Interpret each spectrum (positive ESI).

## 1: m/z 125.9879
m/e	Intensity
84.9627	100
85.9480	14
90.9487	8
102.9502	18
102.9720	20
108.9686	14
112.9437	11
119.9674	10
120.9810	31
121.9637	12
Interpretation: Likely iron adduct ion: FeC3H6N2+. This scan alone may not settle the call. (p = 0.94). Eluted at 395 s.

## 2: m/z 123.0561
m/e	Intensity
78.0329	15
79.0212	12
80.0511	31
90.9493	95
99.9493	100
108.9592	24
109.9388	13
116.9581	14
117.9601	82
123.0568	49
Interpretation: Ion formula C6H7N2O+; adduct and structure open. This scan alone may not settle the call. Some main peaks are unassigned, so the spectrum may be mixed. Eluted at 395 s.

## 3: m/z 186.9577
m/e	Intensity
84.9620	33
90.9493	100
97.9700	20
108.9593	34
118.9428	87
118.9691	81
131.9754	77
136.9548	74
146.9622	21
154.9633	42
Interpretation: Likely inorganic or metal-containing ion. (p = 0.80). Eluted at 396 s.

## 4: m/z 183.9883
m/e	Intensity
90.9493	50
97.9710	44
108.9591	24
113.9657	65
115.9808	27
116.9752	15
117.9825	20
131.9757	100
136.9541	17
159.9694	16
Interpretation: Likely inorganic or metal-containing ion. (p = 0.80). Eluted at 400 s.

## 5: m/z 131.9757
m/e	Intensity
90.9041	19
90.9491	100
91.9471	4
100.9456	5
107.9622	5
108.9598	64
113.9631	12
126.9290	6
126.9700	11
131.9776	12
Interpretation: Likely inorganic or metal-containing ion. (p = 0.80). Eluted at 405 s.

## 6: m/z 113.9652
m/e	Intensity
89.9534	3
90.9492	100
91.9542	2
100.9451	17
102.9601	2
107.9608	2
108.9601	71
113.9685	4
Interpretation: Likely iron adduct ion: FeC2H4NO+. This scan alone may not settle the call. (p = 0.94). Eluted at 408 s.

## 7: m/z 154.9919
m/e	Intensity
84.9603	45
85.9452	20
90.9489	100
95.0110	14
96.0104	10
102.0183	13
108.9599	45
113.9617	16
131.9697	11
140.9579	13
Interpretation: Likely inorganic or metal-containing ion. This scan alone may not settle the call. (p = 0.78). Eluted at 410 s.

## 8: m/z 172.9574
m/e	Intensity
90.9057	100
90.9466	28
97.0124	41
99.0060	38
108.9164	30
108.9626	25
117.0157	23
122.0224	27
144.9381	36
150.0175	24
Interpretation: Likely inorganic or metal-containing ion. This scan alone may not settle the call. (p = 0.78). Eluted at 415 s.

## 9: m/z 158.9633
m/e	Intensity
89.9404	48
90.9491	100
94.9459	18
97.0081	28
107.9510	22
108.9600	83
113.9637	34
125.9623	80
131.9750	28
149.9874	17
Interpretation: Likely inorganic or metal-containing ion. (p = 0.80). Eluted at 419 s.

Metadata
MS platform: maXis
Run type: pooled QC
Dataset: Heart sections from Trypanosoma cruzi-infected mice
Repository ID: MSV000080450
